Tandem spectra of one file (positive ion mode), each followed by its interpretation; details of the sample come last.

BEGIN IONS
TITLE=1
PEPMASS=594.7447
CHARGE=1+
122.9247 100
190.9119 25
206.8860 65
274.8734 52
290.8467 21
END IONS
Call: Likely inorganic or metal-containing ion. tR 1.8 min.

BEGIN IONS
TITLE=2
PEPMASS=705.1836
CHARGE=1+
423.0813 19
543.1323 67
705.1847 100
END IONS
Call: C27H38NaO20+; most likely C27H38O20 as [M+Na]+. No structure assigned. A better scan would help confirm this. tR 1.8 min.
Peak assignments: 543.1323 C21H28NaO15+ | 705.1847 C27H38NaO20+ precursor

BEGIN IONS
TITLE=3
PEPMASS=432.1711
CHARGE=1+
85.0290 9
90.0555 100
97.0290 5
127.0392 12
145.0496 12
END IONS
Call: Candidate ion formulas, none certain: C15H30NO13+ (score 0.89, explains 100%). Assuming C15H30NO13+: peaks explained: 145.0496 C6H9O4+, 127.0392 C6H7O3+, 97.0290 C5H5O2+, 85.0290 C4H5O2+. tR 1.8 min.

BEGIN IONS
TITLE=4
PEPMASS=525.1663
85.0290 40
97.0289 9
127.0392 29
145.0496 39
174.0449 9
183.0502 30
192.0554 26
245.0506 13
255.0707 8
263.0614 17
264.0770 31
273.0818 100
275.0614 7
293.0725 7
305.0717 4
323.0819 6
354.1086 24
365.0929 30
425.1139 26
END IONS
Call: By mass alone: 97.0289 C5H5O2+, 85.0290 C4H5O2+. tR 1.9 min.

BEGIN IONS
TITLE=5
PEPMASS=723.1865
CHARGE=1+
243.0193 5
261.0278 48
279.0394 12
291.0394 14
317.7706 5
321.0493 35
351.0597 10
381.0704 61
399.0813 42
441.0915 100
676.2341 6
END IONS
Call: Precursor loses C12H20O10 to 399.0813. Candidate ion formulas, none certain: C24H40N2O21P+ (score 0.12, explains 83%). tR 1.9 min.

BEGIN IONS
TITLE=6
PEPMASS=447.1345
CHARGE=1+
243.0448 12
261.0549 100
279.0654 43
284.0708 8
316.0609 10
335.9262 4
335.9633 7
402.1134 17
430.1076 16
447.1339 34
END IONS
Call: Precursor loses NH3 to 430.1076, CH3NO to 402.1134. Candidate ion formulas, none certain: C28H19N2O4+ (score 0.74, explains 72%); C20H23N4O6S+ (score 0.13, explains 72%). Assuming C28H19N2O4+: fragments: 430.1076 C28H16NO4+, 402.1134 C27H16NO3+, 316.0609 C19H10NO4+, 284.0708 C19H10NO2+, 279.0654 C17H11O4+, 261.0549 C17H9O3+. tR 3.3 min.

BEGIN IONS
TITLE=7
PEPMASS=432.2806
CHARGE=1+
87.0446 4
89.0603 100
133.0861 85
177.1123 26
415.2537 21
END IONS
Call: [M+NH4]+ of C18H38O10, probably Nonaethylene glycol, OCCOCCOCCOCCOCCOCCOCCOCCOCCO. tR 3.9 min.
Peak assignments: 87.0446 C4H7O2+ | 89.0603 C4H9O2+ from *CCOCCO | 133.0861 C6H13O3+ from *CCOCCOCCO | 177.1123 C8H17O4+ from *CCOCCOCCOCCO | 415.2537 C18H39O10+ (NH3 lost)
Structure candidates for C18H38O10 [M+NH4]+, most likely first: Nonaethylene glycol, OCCOCCOCCOCCOCCOCCOCCOCCOCCO 88% | not listed 12%

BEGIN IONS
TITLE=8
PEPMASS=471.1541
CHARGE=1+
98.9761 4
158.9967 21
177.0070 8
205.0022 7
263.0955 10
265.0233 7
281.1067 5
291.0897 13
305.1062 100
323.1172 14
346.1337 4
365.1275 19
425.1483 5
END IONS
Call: Reads as iron adduct ion (FeC18H31N4O7+). tR 3.9 min.

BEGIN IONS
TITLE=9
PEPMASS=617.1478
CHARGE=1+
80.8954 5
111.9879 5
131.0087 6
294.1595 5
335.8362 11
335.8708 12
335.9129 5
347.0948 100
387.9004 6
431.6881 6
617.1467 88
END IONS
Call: Best ion formula, uncertain: C27H30NaO15+. tR 4.0 min.
Peak assignments: 347.0948 C12H20NaO10+ | 617.1467 C27H30NaO15+ precursor
Structure candidates for C27H30O15 [M+Na]+, most likely first: Oroxin B, O=c1cc(-c2ccccc2)oc2cc(OC3OC(COC4OC(CO)C(O)C(O)C4O)C(O)C(O)C3O)c(O)c(O)c12 12% | not listed 88%

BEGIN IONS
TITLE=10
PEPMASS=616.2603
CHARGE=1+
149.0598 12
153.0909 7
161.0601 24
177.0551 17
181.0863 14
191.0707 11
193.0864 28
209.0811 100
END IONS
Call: [M+NH4]+ of C28H38O14; a weak lead is COc1cc(C=CCO)cc(OC)c1OC(CO)C(O)c1cc(OC)c(OC2OC(CO)C(O)C(O)C2O)c(OC)c1 or something close to it. tR 4.3 min.
Peak assignments: 149.0598 C9H9O2+ | 153.0909 C9H13O2+ | 161.0601 C10H9O2+ | 177.0551 C10H9O3+ | 181.0863 C10H13O3+ | 191.0707 C11H11O3+ | 193.0864 C11H13O3+ | 209.0811 C11H13O4+
Structure candidates for C28H38O14 [M+NH4]+, most likely first: COc1cc(C=CCO)cc(OC)c1OC(CO)C(O)c1cc(OC)c(OC2OC(CO)C(O)C(O)C2O)c(OC)c1 11% | COc1cc(C(O)C(COC2OC(CO)C(O)C(O)C2O)Oc2c(OC)cc(C=CCO)cc2OC)cc(OC)c1O 9% | COc1cc(C(O)C(CO)Oc2c(OC)cc(C=CCOC3OC(CO)C(O)C(O)C3O)cc2OC)cc(OC)c1O 4% | COc1cc(C(O)C(COC2C(O)OC(CO)C(O)C2O)Oc2c(OC)cc(C=CCO)cc2OC)cc(OC)c1O 3% | not listed 73%

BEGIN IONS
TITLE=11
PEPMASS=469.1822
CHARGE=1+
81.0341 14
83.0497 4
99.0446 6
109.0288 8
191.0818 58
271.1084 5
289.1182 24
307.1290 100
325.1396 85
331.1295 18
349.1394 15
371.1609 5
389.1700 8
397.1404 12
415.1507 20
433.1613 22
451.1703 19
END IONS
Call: Best ion formula, uncertain: C21H29N2O10+. tR 4.4 min.
Peak assignments: 81.0341 C5H5O+ | 83.0497 C5H7O+ | 99.0446 C5H7O2+ | 109.0288 C6H5O2+ | 191.0818 C10H11N2O2+ | 271.1084 C15H15N2O3+ | 289.1182 C15H17N2O4+ | 307.1290 C15H19N2O5+ | 325.1396 C15H21N2O6+ | 331.1295 C17H19N2O5+ | 349.1394 C17H21N2O6+ | 371.1609 C20H23N2O5+ (CH6O5 lost) | 397.1404 C21H21N2O6+ (H8O4 lost) | 415.1507 C21H23N2O7+ (3 H2O lost) | 433.1613 C21H25N2O8+ (2 H2O lost)

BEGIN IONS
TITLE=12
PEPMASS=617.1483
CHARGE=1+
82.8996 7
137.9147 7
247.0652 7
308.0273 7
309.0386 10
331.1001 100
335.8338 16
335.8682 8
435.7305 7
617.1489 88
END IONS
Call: C27H30NaO15+; most likely C27H30O15 as [M+Na]+. No structure assigned. A better scan would help confirm this. tR 4.5 min.
Peak assignments: 309.0386 C15H10NaO6+ | 331.1001 C12H20NaO9+ | 617.1489 C27H30NaO15+ precursor
Structure candidates for C27H30O15 [M+Na]+, most likely first: kaempferol-3-O-rutinoside, CC1OC(OCC2OC(Oc3c(-c4ccc(O)cc4)oc4cc(O)cc(O)c4c3=O)C(O)C(O)C2O)C(O)C(O)C1O 39% | Kaempferol-7-O-neohesperidoside, CC1OC(OC2C(Oc3cc(O)c4c(=O)c(O)c(-c5ccc(O)cc5)oc4c3)OC(CO)C(O)C2O)C(O)C(O)C1O 21% | Chiirirhamnin, CC1OC(Oc2cc(O)c3c(=O)c(O)c(-c4ccc(O)cc4)oc3c2)C(OC2OC(CO)C(O)C(O)C2O)C(O)C1O 13% | CC1OC(OCC2OC(Oc3cc(O)cc4oc(-c5ccc(O)cc5)c(O)c(=O)c34)C(O)C(O)C2O)C(O)C(O)C1O 4% | not listed 23%

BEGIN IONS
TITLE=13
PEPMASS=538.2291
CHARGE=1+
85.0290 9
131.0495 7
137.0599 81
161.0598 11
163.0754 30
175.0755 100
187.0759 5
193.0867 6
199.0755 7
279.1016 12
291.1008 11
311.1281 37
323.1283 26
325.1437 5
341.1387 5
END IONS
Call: [M+NH4]+ of C26H32O11; a weak lead is COc1cc(C2Oc3c(OC)cc(C=CCO)cc3C2COC2OC(CO)C(O)C(O)C2O)ccc1O or something close to it. tR 4.7 min.
Peak assignments: 85.0290 C4H5O2+ | 131.0495 C9H7O+ | 137.0599 C8H9O2+ | 161.0598 C10H9O2+ | 163.0754 C10H11O2+ | 175.0755 C11H11O2+ | 187.0759 C12H11O2+ | 193.0867 C11H13O3+ | 199.0755 C13H11O2+ | 279.1016 C18H15O3+ | 311.1281 C19H19O4+ | 325.1437 C20H21O4+ | 341.1387 C20H21O5+
Structure candidates for C26H32O11 [M+NH4]+, most likely first: Dehydrodiconiferyl alcohol 4-O-beta-D-glucopyranoside, COc1cc(C2Oc3c(OC)cc(C=CCO)cc3C2CO)ccc1OC1OC(CO)C(O)C(O)C1O 30% | COc1cc(C2Oc3c(OC)cc(C=CCO)cc3C2COC2OC(CO)C(O)C(O)C2O)ccc1O 5% | COc1cc(C2Oc3c(OC)cc(C=CCOC4OC(CO)C(O)C(O)C4O)cc3C2CO)ccc1O 5% | not listed 60%

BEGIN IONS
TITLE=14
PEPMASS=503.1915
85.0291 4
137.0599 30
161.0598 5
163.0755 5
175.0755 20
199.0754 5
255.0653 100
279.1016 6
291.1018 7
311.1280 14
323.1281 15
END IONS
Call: [M+H-H2O]+ of C26H32O11; a weak lead is Dehydrodiconiferyl alcohol 4-O-beta-D-glucopyranoside, COc1cc(C2Oc3c(OC)cc(C=CCO)cc3C2CO)ccc1OC1OC(CO)C(O)C(O)C1O or something close to it. tR 4.7 min.
Peak assignments: 85.0291 C4H5O2+ | 137.0599 C8H9O2+ | 161.0598 C10H9O2+ | 163.0755 C10H11O2+ | 175.0755 C11H11O2+ | 199.0754 C13H11O2+ | 255.0653 C15H11O4+ | 279.1016 C18H15O3+ | 291.1018 C19H15O3+ | 311.1280 C19H19O4+ | 323.1281 C20H19O4+
Structure candidates for C26H32O11 [M+H-H2O]+, most likely first: Dehydrodiconiferyl alcohol 4-O-beta-D-glucopyranoside, COc1cc(C2Oc3c(OC)cc(C=CCO)cc3C2CO)ccc1OC1OC(CO)C(O)C(O)C1O 34% | not listed 66%

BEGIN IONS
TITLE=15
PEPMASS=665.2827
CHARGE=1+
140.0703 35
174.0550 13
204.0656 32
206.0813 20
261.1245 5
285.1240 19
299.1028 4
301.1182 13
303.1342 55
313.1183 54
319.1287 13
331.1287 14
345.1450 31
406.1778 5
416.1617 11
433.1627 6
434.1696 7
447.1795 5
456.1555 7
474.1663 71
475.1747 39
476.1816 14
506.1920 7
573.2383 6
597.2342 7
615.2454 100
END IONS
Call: Best ion formula, uncertain: C34H41N4O10+. tR 4.9 min.
Peak assignments: 140.0703 C7H10NO2+ | 174.0550 C10H8NO2+ | 204.0656 C11H10NO3+ | 206.0813 C11H12NO3+ | 261.1245 C14H17N2O3+ | 285.1240 C16H17N2O3+ | 299.1028 C16H15N2O4+ | 301.1182 C16H17N2O4+ | 303.1342 C16H19N2O4+ | 313.1183 C17H17N2O4+ | 319.1287 C16H19N2O5+ | 331.1287 C17H19N2O5+ | 345.1450 C18H21N2O5+ | 406.1778 C23H24N3O4+ | 416.1617 C24H22N3O4+ | 433.1627 C21H25N2O8+ | 456.1555 C26H22N3O5+ | 474.1663 C26H24N3O6+ | 476.1816 C26H26N3O6+ | 506.1920 C27H28N3O7+ | 573.2383 C31H33N4O7+ (C3H8O3 lost) | 597.2342 C33H33N4O7+ (CH8O3 lost) | 615.2454 C33H35N4O8+ (CH6O2 lost)

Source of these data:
Organism listed for the study: Viridiplantae
MS platform: Orbitrap Fusion
Setting: botanical garden, adult live plants
Data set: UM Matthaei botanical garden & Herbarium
